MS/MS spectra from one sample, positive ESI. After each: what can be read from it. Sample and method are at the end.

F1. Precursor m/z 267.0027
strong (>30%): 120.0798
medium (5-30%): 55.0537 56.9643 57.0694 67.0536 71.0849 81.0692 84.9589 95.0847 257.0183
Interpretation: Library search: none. No confident formula. Small ions: 57.0694 C4H9+, 55.0537 C4H7+. Retention 4.8 min.

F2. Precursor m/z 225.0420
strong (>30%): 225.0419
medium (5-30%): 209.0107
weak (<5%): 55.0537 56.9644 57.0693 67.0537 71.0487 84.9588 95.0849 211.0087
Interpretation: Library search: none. No confident formula. Small ions: 71.0487 C4H7O+, 67.0537 C5H7+, 57.0693 C4H9+, 55.0537 C4H7+. Retention 4.8 min.

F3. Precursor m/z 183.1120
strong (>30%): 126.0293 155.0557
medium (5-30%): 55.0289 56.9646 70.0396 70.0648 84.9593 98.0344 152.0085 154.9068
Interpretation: Tentative composition C9H15N2O2+. This ion alone may not settle the call. Much of the strong signal is not assigned to this ion. Retention 4.8 min.

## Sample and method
Sample origin: Homo sapiens
MS platform: Orbitrap Fusion Lumos
Sample metadata: group: suite 1 material B; method: C18 HSS T3, positive mode; extract: cold ethanol protein precipitation; material: plasma (NIST RM 8231 suite)
Title: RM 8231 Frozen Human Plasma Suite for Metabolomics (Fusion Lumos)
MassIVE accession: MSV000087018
